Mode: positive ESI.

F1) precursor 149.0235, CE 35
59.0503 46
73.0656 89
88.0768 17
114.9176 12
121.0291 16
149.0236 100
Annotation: Ion formula probably C8H5O3+. Possibly formed in the source. Some main peaks are unassigned, so the spectrum may be mixed. The spectrum may be mixed. Retention 609 s.

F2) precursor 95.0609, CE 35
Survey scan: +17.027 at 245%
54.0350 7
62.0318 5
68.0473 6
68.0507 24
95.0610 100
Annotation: Ion formula probably C5H7N2+. (p = 0.54). Retention 590 s.
Fragment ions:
  54.0350: C3H4N+
  68.0507: C4H6N+
  95.0610: precursor
Ranked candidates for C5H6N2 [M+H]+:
  2-methylpyrazine, Cc1cnccn1 (0.41)
  other (0.59)

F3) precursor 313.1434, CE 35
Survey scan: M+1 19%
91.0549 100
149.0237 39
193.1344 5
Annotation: Likely Benzyl butyl phthalate, CCCCOC(=O)c1ccccc1C(=O)OCc1ccccc1 or a close isomer (C19H20O4, [M+H]+). Class: Benzene and substituted derivatives. (p = 0.86). Retention 592 s.
Fragment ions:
  91.0549: C7H7+
  149.0237: C8H5O3+
Ranked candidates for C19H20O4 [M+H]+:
  Benzyl butyl phthalate, CCCCOC(=O)c1ccccc1C(=O)OCc1ccccc1 (0.86)
  other (0.14)

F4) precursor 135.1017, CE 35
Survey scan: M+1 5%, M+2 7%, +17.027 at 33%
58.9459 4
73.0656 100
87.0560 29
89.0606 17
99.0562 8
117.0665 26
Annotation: Tentatively 2-(2-Ethoxyethoxy)ethanol, CCOCCOCCO or a related isomer (C6H14O3, [M+H]+). Class: Organooxygen compounds. (p = 0.52). Retention 607 s.
Fragment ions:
  73.0656: C4H9O+
  89.0606: C4H9O2+
Ranked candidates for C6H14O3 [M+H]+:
  2-(2-Ethoxyethoxy)ethanol, CCOCCOCCO (0.47)
  other (0.53)

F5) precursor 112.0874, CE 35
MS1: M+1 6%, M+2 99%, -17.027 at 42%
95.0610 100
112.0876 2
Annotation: C5H10N3+; most likely C5H9N3 as [M+H]+. No structure assigned. This scan alone may not settle the call. (p = 0.78). Retention 602 s.
Fragment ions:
  95.0610: C5H7N2+
  112.0876: precursor
Ranked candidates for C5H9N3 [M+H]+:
  Histamine, NCCc1c[nH]cn1 (0.37)
  Betazole, NCCc1ccn[nH]1 (0.05)
  other (0.58)

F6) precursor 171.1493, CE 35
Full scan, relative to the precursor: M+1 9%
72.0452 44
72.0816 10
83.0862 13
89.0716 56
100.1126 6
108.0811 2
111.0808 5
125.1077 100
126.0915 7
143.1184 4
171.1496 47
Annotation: C9H19N2O+; most likely C9H18N2O as [M+H]+. No structure assigned. (p = 0.84). Retention 607 s.
Fragment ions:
  72.0452: C3H6NO+
  72.0816: C4H10N+
  83.0862: C6H11+
  89.0716: C3H9N2O+
  100.1126: C6H14N+
  111.0808: C7H11O+
  125.1077: C7H13N2+
  126.0915: C7H12NO+
  143.1184: C7H15N2O+
  171.1496: precursor

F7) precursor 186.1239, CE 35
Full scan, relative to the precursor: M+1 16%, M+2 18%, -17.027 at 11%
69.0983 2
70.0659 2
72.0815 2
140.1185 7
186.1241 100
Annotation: Ion formula probably C8H16N3O2+. (p = 0.86). Retention 592 s.
Fragment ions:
  70.0659: C4H8N+
  72.0815: C4H10N+
  140.1185: C7H14N3+
  186.1241: precursor
Ranked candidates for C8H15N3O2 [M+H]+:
  CCCC1=C(N)C(C(=O)O)N(C)N1 (0.14)
  4-amino-2-methyl-5-propyl-1H-pyrazole-5-carboxylic acid, CCCC1(C(=O)O)NN(C)C=C1N (0.03)
  CCCN(C)C1=CC(=O)C(O)NN1 (0.03)
  other (0.80)

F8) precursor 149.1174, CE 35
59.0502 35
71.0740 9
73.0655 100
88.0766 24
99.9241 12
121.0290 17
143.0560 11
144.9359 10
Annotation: Ion formula probably C7H17O3+. This spectrum alone may not be enough to confirm it. (p = 0.79) The spectrum may be mixed. Retention 600 s.
Fragment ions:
  59.0502: C3H7O+
  73.0655: C4H9O+
Ranked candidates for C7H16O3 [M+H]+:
  1-(1-methoxypropan-2-yloxy)propan-2-ol, COCC(C)OCC(C)O (0.15)
  other (0.85)

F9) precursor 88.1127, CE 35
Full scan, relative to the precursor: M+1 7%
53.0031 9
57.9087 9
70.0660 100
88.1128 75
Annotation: Ion formula probably C5H14N+. Retention 604 s.

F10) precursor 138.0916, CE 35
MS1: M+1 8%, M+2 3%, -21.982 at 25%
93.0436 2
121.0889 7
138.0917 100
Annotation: Ion formula probably C8H12NO+. This scan alone may not settle the call. (p = 0.87). Retention 612 s.
Ranked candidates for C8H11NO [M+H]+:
  N-(2-cyclohexa-1,5-dien-1-ylethylidene)hydroxylamine, ON=CCC1=CCCC=C1 (0.11)
  CC1=CCC(C=NO)=CC1 (0.08)
  other (0.81)

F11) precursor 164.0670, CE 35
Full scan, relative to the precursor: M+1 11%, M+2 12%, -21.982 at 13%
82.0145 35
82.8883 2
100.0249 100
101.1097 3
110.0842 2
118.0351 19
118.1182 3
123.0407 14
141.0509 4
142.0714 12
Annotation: Reads as magnesium adduct ion (MgC6H10N3O+). (p = 0.56). Retention 587 s.

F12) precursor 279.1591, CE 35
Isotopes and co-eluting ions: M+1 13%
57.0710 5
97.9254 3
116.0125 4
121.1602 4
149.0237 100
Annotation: Tentatively Dibutyl phthalate, CCCCOC(=O)c1ccccc1C(=O)OCCCC or a related isomer (C16H22O4, [M+H]+). Class: Benzene and substituted derivatives. (p = 0.52). Retention 590 s.
Fragment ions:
  57.0710: C4H9+
  149.0237: C8H5O3+
Ranked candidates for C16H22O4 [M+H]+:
  Dibutyl phthalate, CCCCOC(=O)c1ccccc1C(=O)OCCCC (0.41)
  Diisobutyl phthalate, CC(C)COC(=O)c1ccccc1C(=O)OCC(C)C (0.11)
  MEHP, CCCCC(CC)COC(=O)c1ccccc1C(=O)O (0.05)
  other (0.43)

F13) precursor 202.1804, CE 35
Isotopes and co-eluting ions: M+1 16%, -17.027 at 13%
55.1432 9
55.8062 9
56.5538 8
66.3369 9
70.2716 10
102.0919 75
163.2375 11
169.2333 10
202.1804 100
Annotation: [M+H]+ of C11H23NO2, probably 4-Hydroxy-1-(2-hydroxyethyl)-2,2,6,6-tetramethylpiperidine, CC1(C)CC(O)CC(C)(C)N1CCO. This scan alone may not settle the call. (p = 0.76). Retention 615 s.
Fragment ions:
  102.0919: C5H12NO+
  202.1804: precursor
Ranked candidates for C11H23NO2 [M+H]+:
  4-Hydroxy-1-(2-hydroxyethyl)-2,2,6,6-tetramethylpiperidine, CC1(C)CC(O)CC(C)(C)N1CCO (0.76)
  other (0.24)

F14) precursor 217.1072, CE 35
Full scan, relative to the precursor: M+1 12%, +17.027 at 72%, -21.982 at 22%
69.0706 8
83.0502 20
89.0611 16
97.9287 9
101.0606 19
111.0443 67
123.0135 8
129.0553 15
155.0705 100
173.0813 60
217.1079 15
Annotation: Tentatively Lactone G (AA-DEG), O=C1CCCCC(=O)OCCOCCO1 or a related isomer (C10H16O5, [M+H]+). (p = 0.61). Retention 600 s.
Fragment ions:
  69.0706: C5H9+
  83.0502: C5H7O+
  89.0611: C4H9O2+
  101.0606: C5H9O2+
  111.0443: C6H7O2+
  129.0553: C6H9O3+
  155.0705: C8H11O3+
  173.0813: C8H13O4+
  217.1079: precursor
Ranked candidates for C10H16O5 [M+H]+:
  Lactone G (AA-DEG), O=C1CCCCC(=O)OCCOCCO1 (0.30)
  other (0.70)

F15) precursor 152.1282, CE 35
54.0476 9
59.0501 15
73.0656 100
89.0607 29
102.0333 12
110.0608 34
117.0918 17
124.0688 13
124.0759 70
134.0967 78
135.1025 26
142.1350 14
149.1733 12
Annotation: Tentatively 2-(2-Ethoxyethoxy)ethanol, CCOCCOCCO or a related isomer (C6H14O3, [M+NH4]+). The spectrum may be mixed. Retention 609 s.

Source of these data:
Sample origin: Mus musculus
Acquired on: Thermo Q Exactive Orbitrap
Preparation in this study: Cells rinsed in ice-cold ammonium acetate, extracted with 80% methanol, dried, resuspended in water/acetonitrile; ZIC-pHILIC HILIC column, Q-Exactive, polarity switching, MS1 resolution 70,000.
Sample metadata: material: primary NK cells from spleen; treatment: IL-2 and IL-15 stimulation
Title: Primary human and mouse NK cell metabolomics
